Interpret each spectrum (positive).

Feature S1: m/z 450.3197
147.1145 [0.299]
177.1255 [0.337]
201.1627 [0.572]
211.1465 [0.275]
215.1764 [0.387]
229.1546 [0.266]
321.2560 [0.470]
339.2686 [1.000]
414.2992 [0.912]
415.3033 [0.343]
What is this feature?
Composition C26H44NO5+; not identified further. Class: Steroids and steroid derivatives. RT = 8.5 min.
Assigned peaks: m/z 414.2992 C26H40NO3+; m/z 321.2560 C24H33+; m/z 215.1764 C16H23+; m/z 211.1465 C16H19+; m/z 201.1627 C15H21+; m/z 177.1255 C12H17O+; m/z 147.1145 C11H15+

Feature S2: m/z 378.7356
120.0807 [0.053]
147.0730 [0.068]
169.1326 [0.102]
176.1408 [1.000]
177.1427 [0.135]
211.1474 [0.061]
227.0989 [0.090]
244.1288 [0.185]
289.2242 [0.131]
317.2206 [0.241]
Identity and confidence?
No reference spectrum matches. No confident formula. By mass alone: 169.1326 C9H17N2O+, 120.0807 C8H10N+. RT = 7.9 min

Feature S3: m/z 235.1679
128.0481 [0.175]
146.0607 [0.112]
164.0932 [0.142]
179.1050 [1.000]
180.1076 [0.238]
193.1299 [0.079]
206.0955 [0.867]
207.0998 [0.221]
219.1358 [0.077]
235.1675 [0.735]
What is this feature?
C15H22O2, seen as [M+H]+; assigned to 3,5-Ditert-butyl-4-hydroxybenzaldehyde, CC(C)(C)c1cc(C=O)cc(C(C)(C)C)c1O. RT = 8.4 min

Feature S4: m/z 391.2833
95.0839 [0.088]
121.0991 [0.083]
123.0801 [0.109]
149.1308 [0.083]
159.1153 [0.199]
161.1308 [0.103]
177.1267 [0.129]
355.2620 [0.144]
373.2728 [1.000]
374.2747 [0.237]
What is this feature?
Tentatively CC(CCC(=O)O)C1CCC2C3CC(=O)C4CC(O)CCC4(C)C3CCC12C or a related isomer (C24H38O4, [M+H]+). RT = 7.7 min.
Assigned peaks: m/z 373.2728 C24H37O3+; m/z 355.2620 C24H35O2+; m/z 177.1267 C12H17O+; m/z 161.1308 C12H17+; m/z 159.1153 C12H15+; m/z 149.1308 C11H17+; m/z 123.0801 C8H11O+; m/z 95.0839 C7H11+
Chance of each structure for C24H38O4 [M+H]+: 0.26 CC(CCC(=O)O)C1CCC2C3CC(=O)C4CC(O)CCC4(C)C3CCC12C; 0.06 3a,7k-chenodeoxy-cholic-acid, CC(CCC(=O)O)C1CCC2C3C(=O)CC4CC(O)CCC4(C)C3CCC12C; 0.04 3beta-Hydroxy-11-oxo-5beta-cholan-24-oic Acid, CC(CCC(=O)O)C1CCC2C3CCC4CC(O)CCC4(C)C3C(=O)CC12C; 0.64 none of these

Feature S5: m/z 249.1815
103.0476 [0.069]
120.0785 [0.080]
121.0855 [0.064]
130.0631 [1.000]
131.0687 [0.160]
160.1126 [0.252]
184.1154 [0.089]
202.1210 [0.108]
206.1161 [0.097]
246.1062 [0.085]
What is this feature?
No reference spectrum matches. No confident formula. By mass alone: 121.0855 C5H13O3+. RT = 7.8 min

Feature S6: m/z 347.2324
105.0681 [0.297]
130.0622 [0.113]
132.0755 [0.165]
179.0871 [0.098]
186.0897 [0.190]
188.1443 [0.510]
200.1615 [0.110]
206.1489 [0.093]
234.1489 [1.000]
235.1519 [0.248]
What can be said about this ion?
Best ion formula, uncertain: C20H31N2O3+. RT = 7.9 min

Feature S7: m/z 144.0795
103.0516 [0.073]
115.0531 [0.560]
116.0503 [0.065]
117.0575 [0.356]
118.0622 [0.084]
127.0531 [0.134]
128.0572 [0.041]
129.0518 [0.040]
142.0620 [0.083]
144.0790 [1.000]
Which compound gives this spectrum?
Composition C10H10N+; not identified further. A better scan would help confirm this. RT = 7.9 min.
Assigned peaks: m/z 144.0790 C10H10N+ precursor; m/z 127.0531 C10H7+; m/z 115.0531 C9H7+

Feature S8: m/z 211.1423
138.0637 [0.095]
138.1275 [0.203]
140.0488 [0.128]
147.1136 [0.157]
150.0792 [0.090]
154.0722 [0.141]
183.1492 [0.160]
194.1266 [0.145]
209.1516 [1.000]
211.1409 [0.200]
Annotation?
Best ion formula, uncertain: C11H19N2O2+. A better scan would help confirm this. Much of the strong signal is not assigned to this ion. RT = 8.4 min

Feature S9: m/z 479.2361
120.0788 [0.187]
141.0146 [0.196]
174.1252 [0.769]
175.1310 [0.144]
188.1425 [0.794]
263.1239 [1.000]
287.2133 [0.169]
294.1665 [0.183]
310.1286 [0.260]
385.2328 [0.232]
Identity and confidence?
Best ion formula, uncertain: C22H36N2NaO8+. A better scan would help confirm this. RT = 8.7 min.
Assigned peaks: m/z 188.1425 C13H18N+; m/z 174.1252 C12H16N+; m/z 141.0146 C4H6NaO4+; m/z 120.0788 C8H10N+

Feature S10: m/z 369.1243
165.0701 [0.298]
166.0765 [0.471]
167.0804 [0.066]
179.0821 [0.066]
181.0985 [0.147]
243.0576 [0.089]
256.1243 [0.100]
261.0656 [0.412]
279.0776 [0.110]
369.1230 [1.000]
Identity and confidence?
C21H22O4P+; most likely C21H21O4P as [M+H]+. No structure assigned. RT = 9.0 min.
Assigned peaks: m/z 369.1230 C21H22O4P+ precursor; m/z 279.0776 C21H11O+; m/z 261.0656 C14H14O3P+; m/z 181.0985 C14H13+; m/z 166.0765 C13H10+•
Chance of each structure for C21H21O4P [M+H]+: 0.21 Tri-o-tolyl phosphate, Cc1ccccc1OP(=O)(Oc1ccccc1C)Oc1ccccc1C; 0.15 Tris(4-methylphenyl) phosphate, Cc1ccc(OP(=O)(Oc2ccc(C)cc2)Oc2ccc(C)cc2)cc1; 0.11 Tri-m-Tolyl Phosphate, Cc1cccc(OP(=O)(Oc2cccc(C)c2)Oc2cccc(C)c2)c1; 0.03 Cc1ccc(OP(=O)(Oc2cccc(C)c2)Oc2cccc(C)c2)cc1; 0.50 none of these

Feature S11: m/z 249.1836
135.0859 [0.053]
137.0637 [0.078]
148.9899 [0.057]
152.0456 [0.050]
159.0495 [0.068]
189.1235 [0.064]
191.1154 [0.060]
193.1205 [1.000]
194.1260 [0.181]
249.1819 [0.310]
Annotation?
Best ion formula, uncertain: C16H25O2+. RT = 8.4 min.
Assigned peaks: m/z 249.1819 C16H25O2+ precursor; m/z 193.1205 C12H17O2+
Chance of each structure for C16H24O2 [M+H]+: 0.16 3',5'-Bis(tert-butyl)-4'-hydroxyacetophenone, CC(=O)c1cc(C(C)(C)C)c(O)c(C(C)(C)C)c1; 0.05 2,2-dimethyl-6-pentyl-3,4-dihydrochromen-5-ol, CCCCCc1ccc2c(c1O)CCC(C)(C)O2; 0.04 2,2,4,5-tetramethyl-8-propyl-3,4-dihydrochromen-7-ol, CCCc1c(O)cc(C)c2c1OC(C)(C)CC2C; 0.75 none of these

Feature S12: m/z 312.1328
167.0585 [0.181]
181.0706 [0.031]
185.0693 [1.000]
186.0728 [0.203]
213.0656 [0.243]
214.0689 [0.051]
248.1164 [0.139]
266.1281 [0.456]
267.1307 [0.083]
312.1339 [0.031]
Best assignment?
[M+H]+ of C17H17N3O3; best candidate, uncertain: CC(C)C(NC(=O)c1cc2c(cn1)[nH]c1ccccc12)C(=O)O. RT = 8.6 min.
Assigned peaks: m/z 312.1339 C17H18N3O3+ precursor; m/z 266.1281 C16H16N3O+; m/z 248.1164 C16H14N3+; m/z 185.0693 C11H9N2O+; m/z 167.0585 C11H7N2+
Chance of each structure for C17H17N3O3 [M+H]+: 0.56 CC(C)C(NC(=O)c1cc2c(cn1)[nH]c1ccccc12)C(=O)O; 0.05 CC(C)C(NC(=O)c1nccc2c1[nH]c1ccccc12)C(=O)O (in silico); 0.39 none of these

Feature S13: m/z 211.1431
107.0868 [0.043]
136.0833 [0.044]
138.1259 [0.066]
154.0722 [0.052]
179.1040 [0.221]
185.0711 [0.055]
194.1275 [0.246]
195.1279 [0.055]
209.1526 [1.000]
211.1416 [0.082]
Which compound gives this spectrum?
Composition C11H19N2O2+; not identified further. Much of the strong signal is not assigned to this ion. RT = 7.9 min

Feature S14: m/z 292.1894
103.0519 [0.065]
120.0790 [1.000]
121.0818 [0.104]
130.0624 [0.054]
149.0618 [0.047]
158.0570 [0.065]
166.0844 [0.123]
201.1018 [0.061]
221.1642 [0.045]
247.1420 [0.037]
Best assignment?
C17H26NO3+; most likely C17H25NO3 as [M+H]+. No structure assigned. Class: Carboxylic acids and derivatives. A better scan would help confirm this. RT = 8.5 min.
Assigned peaks: m/z 166.0844 C9H12NO2+; m/z 120.0790 C8H10N+

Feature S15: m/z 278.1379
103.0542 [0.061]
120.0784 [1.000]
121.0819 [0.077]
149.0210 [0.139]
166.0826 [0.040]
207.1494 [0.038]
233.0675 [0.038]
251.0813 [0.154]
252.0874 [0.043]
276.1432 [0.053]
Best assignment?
Best ion formula, uncertain: C15H20NO4+. A better scan would help confirm this. RT = 8.6 min

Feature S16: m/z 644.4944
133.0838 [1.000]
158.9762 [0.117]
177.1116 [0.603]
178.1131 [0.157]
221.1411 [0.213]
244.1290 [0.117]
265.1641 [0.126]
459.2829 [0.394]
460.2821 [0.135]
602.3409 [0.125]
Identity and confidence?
[M+NH4]+ of C32H66O11; probably CCCCCCCCCCCCOCCOCCOCCOCCOCCOCCOCCOCCOCCOCCO or a near isomer. RT = 9.1 min.
Assigned peaks: m/z 265.1641 C15H23NO3+•; m/z 177.1116 C8H17O4+; m/z 158.9762 CH3O9+; m/z 133.0838 C6H13O3+
Chance of each structure for C32H66O11 [M+NH4]+: 0.71 CCCCCCCCCCCCOCCOCCOCCOCCOCCOCCOCCOCCOCCOCCO; 0.29 none of these

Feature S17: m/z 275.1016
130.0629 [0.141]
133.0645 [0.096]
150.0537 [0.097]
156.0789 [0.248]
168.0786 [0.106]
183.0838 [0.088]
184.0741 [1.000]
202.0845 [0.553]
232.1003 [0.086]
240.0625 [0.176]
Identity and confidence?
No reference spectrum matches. Ranked ion formulas (unconfirmed): C14H15N2O4+ (score 0.79, explains 66%). The first would be C14H14N2O4 as [M+H]+. If C14H15N2O4+: assigned ions: 240.0625 C14H10NO3+, 202.0845 C12H12NO2+, 184.0741 C12H10NO+, 168.0786 C12H10N+, 156.0789 C11H10N+, 150.0537 C8H8NO2+, 133.0645 C9H9O+. Losses from the precursor: H2O + NH3 to 240.0625. RT = 8.0 min

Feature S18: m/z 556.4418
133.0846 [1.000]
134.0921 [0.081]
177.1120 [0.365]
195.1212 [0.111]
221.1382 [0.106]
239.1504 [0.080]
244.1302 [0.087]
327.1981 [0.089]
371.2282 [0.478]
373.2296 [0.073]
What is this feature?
C28H62NO9+; most likely C28H58O9 as [M+NH4]+. No structure assigned. RT = 9.1 min.
Assigned peaks: m/z 327.1981 C14H31O8+; m/z 221.1382 C13H19NO2+•; m/z 195.1212 C8H19O5+; m/z 133.0846 C6H13O3+
Chance of each structure for C28H58O9 [M+NH4]+: 0.47 Octaethylene glycol monododecyl ether, CCCCCCCCCCCCOCCOCCOCCOCCOCCOCCOCCOCCO; 0.53 none of these

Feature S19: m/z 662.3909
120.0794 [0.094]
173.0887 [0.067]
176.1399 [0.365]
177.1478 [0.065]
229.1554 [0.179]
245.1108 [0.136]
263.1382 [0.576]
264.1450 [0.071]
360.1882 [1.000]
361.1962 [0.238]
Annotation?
Best ion formula, uncertain: C37H52N5O6+. RT = 8.4 min.
Assigned peaks: m/z 360.1882 C19H26N3O4+; m/z 263.1382 C14H19N2O3+; m/z 245.1108 C10H17N2O5+; m/z 177.1478 C9H21O3+; m/z 120.0794 C8H10N+

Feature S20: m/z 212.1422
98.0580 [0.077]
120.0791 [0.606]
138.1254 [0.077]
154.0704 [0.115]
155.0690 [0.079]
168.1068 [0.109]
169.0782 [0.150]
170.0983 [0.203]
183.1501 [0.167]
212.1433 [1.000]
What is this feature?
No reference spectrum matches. No confident formula. By mass alone: 120.0791 C8H10N+. RT = 8.8 min

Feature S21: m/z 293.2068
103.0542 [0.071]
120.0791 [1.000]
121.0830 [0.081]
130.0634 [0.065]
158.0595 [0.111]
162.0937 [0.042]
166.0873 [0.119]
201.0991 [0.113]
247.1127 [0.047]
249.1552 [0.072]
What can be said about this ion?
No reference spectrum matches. Ranked ion formulas (unconfirmed): C13H29N2O5+ (score 0.15, explains 47%). RT = 8.5 min

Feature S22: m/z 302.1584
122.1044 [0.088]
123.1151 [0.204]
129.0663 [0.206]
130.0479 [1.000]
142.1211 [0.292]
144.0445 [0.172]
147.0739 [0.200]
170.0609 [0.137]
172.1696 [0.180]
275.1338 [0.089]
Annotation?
C14H24NO6+; most likely C14H23NO6 as [M+H]+. No structure assigned. This ion alone may not settle the call. RT = 7.7 min.
Assigned peaks: m/z 142.1211 C8H16NO+; m/z 130.0479 C5H8NO3+; m/z 123.1151 C9H15+

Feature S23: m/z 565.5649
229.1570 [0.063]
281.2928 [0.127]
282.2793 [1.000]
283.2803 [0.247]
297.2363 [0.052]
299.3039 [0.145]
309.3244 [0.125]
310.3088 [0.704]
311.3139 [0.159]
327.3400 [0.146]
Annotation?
Composition C36H73N2O2+; not identified further. RT = 9.3 min

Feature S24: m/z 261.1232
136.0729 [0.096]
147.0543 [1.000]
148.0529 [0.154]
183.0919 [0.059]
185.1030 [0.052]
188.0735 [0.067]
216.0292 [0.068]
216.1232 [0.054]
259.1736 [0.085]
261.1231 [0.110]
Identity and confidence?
C14H17N2O3+; most likely C14H16N2O3 as [M+H]+. No structure assigned. A better scan would help confirm this. RT = 9.0 min.
Assigned peaks: m/z 261.1231 C14H17N2O3+ precursor; m/z 147.0543 C8H7N2O+

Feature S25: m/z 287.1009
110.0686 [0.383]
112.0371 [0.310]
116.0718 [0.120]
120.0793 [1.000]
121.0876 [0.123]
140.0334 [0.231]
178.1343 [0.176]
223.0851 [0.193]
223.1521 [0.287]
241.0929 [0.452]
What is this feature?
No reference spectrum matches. No confident formula. Losses from the precursor: CH2O2 to 241.0929. By mass alone: 140.0334 C6H6NO3+, 120.0793 C8H10N+. RT = 8.5 min

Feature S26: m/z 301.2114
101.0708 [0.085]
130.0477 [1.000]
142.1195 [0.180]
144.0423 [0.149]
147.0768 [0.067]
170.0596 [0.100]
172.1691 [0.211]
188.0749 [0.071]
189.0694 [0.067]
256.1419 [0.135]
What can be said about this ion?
Tentatively Gln-C10:0, CCCCCCCCCC(=O)NC(CCC(N)=O)C(=O)O or a related isomer (C15H28N2O4, [M+H]+). RT = 7.7 min.
Assigned peaks: m/z 172.1691 C10H22NO+; m/z 144.0423 C9H6NO+; m/z 130.0477 C5H8NO3+; m/z 101.0708 C4H9N2O+
Chance of each structure for C15H28N2O4 [M+H]+: 0.32 Gln-C10:0, CCCCCCCCCC(=O)NC(CCC(N)=O)C(=O)O; 0.68 none of these

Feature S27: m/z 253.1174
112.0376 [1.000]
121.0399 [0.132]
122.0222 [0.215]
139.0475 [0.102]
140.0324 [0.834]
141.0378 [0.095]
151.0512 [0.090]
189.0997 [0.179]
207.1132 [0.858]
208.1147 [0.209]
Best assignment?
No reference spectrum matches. No confident formula. Losses from the precursor: CH2O2 + H2O to 189.0997. By mass alone: 140.0324 C6H6NO3+, 112.0376 C5H6NO2+. RT = 7.9 min

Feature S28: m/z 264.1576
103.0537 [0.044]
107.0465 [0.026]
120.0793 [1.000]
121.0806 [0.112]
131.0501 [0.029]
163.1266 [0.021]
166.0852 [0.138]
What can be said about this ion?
Tentatively 2-(4-methylpentanoylamino)-3-phenylpropanoic acid, CC(C)CCC(=O)NC(Cc1ccccc1)C(=O)O or a related isomer (C15H21NO3, [M+H]+). RT = 7.6 min.
Assigned peaks: m/z 166.0852 C9H12NO2+; m/z 120.0793 C8H10N+; m/z 103.0537 C8H7+

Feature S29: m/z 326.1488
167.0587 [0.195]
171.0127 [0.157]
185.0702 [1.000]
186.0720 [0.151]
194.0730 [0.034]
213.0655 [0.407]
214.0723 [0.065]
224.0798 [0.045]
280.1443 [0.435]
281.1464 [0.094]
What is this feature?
C18H20N3O3+; most likely C18H19N3O3 as [M+H]+. No structure assigned. A better scan would help confirm this. RT = 8.8 min.
Assigned peaks: m/z 224.0798 C13H10N3O+; m/z 185.0702 C11H9N2O+; m/z 167.0587 C11H7N2+
Chance of each structure for C18H19N3O3 [M+H]+: 0.10 CCC(C)C(NC(=O)c1cc2c(cn1)[nH]c1ccccc12)C(=O)O; 0.09 CCC(C)C(NC(=O)c1nccc2c1[nH]c1ccccc12)C(=O)O (in silico); 0.04 CC(C)CC(NC(=O)c1cc2c(cn1)[nH]c1ccccc12)C(=O)O; 0.77 none of these

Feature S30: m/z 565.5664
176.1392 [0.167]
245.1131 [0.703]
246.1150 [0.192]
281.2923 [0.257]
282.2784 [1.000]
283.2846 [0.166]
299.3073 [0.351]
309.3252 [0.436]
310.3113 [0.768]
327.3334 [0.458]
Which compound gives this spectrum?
Best ion formula, uncertain: C36H73N2O2+. RT = 8.9 min

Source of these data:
Organism: Staphylococcus aureus
Acquired on: maXis
Preparation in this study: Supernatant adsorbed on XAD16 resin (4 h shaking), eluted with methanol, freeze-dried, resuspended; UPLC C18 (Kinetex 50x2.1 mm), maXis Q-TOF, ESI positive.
Setting: anaerobic culture
Method: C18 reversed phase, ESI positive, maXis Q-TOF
Medium: BHI liquid medium
Material: culture supernatant XAD16 extract
Strain: JE2
Treatment: monoculture
Dataset: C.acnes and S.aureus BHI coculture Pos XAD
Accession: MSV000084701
